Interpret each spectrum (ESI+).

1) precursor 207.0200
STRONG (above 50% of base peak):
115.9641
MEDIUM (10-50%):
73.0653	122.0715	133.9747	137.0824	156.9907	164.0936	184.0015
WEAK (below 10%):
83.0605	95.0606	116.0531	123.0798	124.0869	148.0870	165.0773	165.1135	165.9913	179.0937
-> Formula: undetermined. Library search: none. Eluted at 397 s.

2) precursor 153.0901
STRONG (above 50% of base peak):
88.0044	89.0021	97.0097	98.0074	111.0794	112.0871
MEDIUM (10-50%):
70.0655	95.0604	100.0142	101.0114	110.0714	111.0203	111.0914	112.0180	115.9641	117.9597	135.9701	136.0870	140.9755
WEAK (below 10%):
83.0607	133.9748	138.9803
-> Losses from the precursor: C2H2O to 111.0794. Small ions: 111.0914 C6H11N2+, 95.0604 C5H7N2+, 83.0607 C4H7N2+. Formula: undetermined. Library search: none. Eluted at 401 s.

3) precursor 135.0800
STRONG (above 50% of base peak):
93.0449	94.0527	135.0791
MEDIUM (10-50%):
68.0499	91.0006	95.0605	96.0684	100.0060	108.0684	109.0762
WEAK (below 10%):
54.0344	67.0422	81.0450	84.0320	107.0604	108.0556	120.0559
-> Losses from the precursor: HCN to 108.0684. Small ions: 107.0604 C6H7N2+, 95.0605 C5H7N2+, 93.0449 C5H5N2+, 68.0499 C4H6N+. Formula: undetermined. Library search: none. Eluted at 401 s.

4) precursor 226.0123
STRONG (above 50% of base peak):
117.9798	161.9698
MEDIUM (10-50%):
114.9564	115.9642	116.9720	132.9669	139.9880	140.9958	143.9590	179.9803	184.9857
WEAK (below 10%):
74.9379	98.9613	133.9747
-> Likely inorganic or metal-containing ion. Eluted at 389 s.

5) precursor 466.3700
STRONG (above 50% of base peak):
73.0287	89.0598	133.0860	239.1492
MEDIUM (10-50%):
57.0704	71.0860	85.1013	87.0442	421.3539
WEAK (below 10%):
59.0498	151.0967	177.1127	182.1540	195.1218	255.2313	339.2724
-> Small ions: 89.0598 C4H9O2+, 87.0442 C4H7O2+, 85.1013 C6H13+, 73.0287 C3H5O2+, 71.0860 C5H11+, 57.0704 C4H9+. Possible markers: 89.0598 (polyethylene glycol unit). Formula: undetermined. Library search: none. Eluted at 384 s.

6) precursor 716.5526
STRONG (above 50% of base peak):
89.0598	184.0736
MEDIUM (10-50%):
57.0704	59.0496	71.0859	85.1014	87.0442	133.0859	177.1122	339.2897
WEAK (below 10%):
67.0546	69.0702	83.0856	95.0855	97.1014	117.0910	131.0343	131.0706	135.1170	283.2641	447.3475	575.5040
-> Small ions: 135.1170 C10H15+, 131.0706 C6H11O3+, 97.1014 C7H13+, 95.0855 C7H11+, 89.0598 C4H9O2+, 87.0442 C4H7O2+, 85.1014 C6H13+, 83.0856 C6H11+, 71.0859 C5H11+, 69.0702 C5H9+, 67.0546 C5H7+, 59.0496 C3H7O+, 57.0704 C4H9+. Possible markers: 89.0598 (polyethylene glycol unit). Formula: undetermined. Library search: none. Eluted at 386 s.

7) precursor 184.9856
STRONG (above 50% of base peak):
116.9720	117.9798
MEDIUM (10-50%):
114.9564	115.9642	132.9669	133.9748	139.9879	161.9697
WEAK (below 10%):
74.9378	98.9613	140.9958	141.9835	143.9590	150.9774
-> Likely inorganic or metal-containing ion. Eluted at 396 s.

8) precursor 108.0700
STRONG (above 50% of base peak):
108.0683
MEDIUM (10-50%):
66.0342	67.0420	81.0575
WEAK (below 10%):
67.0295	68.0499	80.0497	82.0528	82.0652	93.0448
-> Small ions: 93.0448 C5H5N2+, 80.0497 C5H6N+, 68.0499 C4H6N+, 67.0295 C3H3N2+, 66.0342 C4H4N+. Formula: undetermined. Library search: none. Eluted at 397 s.

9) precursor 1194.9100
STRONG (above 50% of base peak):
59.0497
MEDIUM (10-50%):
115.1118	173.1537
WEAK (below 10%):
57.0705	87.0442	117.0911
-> Small ions: 87.0442 C4H7O2+, 59.0497 C3H7O+, 57.0705 C4H9+. Formula: undetermined. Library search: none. Eluted at 390 s.

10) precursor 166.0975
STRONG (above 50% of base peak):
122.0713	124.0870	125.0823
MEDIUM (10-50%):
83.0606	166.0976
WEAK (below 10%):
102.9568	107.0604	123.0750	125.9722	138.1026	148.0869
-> Ion C8H12N3O+, likely [M+H]+ of C8H11N3O; structure open. Eluted at 399 s.
Chance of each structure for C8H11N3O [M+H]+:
  N-(2,5-dimethylpyrimidin-4-yl)acetamide, CC(=O)Nc1nc(C)ncc1C (in silico) (0.09)
  CC(=O)Nc1cnc(C)nc1C (in silico) (0.04)
  CC(=O)Nc1nc(C)cnc1C (in silico) (0.04)
  something else (0.83)
Peaks:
  83.0606 = C4H7N2+ (C4H5NO lost)
  107.0604 = C6H7N2+ (C2H5NO lost)
  122.0713 = C6H8N3+ (C2H4O lost)
  124.0870 = C6H10N3+ (C2H2O lost)
  138.1026 = C7H12N3+ (CO lost)
  148.0869 = C8H10N3+ (H2O lost)
  166.0976 = C8H12N3O+ (precursor)

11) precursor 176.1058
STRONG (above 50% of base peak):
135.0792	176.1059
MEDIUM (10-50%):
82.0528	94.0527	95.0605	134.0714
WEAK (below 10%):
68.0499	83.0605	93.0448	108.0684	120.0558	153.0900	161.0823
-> Best ion formula, uncertain: C11H14NO+. The call may need more than this one scan. Eluted at 385 s.

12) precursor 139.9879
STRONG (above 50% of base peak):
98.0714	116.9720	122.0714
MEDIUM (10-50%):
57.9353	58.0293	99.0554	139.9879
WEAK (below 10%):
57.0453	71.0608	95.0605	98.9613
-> Formula: undetermined. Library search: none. Eluted at 392 s.

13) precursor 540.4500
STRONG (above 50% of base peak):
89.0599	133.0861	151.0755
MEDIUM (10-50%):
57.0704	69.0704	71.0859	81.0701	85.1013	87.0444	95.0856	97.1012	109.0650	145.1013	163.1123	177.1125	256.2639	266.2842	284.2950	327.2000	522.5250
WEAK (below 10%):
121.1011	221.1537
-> Best ion formula, uncertain: C28H62NO8+. A better scan would help confirm this. Eluted at 384 s.
Peaks:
  57.0704 = C4H9+
  69.0704 = C5H9+
  71.0859 = C5H11+
  81.0701 = C6H9+
  85.1013 = C6H13+
  87.0444 = C4H7O2+
  95.0856 = C7H11+
  97.1012 = C7H13+
  109.0650 = C7H9O+
  121.1011 = C9H13+
  145.1013 = C11H13+
  151.0755 = C9H11O2+
  163.1123 = C11H15O+
  221.1537 = C14H21O2+
  256.2639 = C16H34NO+
  266.2842 = C18H36N+
  284.2950 = C18H38NO+
  327.2000 = C14H31O8+

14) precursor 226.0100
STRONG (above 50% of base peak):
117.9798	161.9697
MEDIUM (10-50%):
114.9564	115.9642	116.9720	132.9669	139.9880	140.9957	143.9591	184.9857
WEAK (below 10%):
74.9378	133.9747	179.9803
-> Likely inorganic or metal-containing ion. Eluted at 399 s.

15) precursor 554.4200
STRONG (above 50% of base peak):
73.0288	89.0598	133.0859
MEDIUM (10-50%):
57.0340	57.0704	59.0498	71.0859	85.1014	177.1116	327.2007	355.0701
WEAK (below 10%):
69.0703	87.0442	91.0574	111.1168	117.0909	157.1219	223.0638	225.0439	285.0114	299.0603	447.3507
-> Small ions: 89.0598 C4H9O2+, 87.0442 C4H7O2+, 85.1014 C6H13+, 73.0288 C3H5O2+, 71.0859 C5H11+, 69.0703 C5H9+, 59.0498 C3H7O+, 57.0704 C4H9+, 57.0340 C3H5O+. Possible markers: 89.0598 (polyethylene glycol unit). Formula: undetermined. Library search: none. Eluted at 402 s.

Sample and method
Species: Homo sapiens
Mass spectrometer: Q Exactive
Study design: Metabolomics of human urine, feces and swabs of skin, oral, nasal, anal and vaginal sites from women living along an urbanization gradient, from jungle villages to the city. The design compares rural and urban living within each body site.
Extract: ethanol-water (9:1)
Material: nasal cavity
Method: C18 positive ESI, Q Exactive
Clinical group: healthy
Study: Amerindians UrbanizationGradient
Keywords: feces, urine, skin, urban
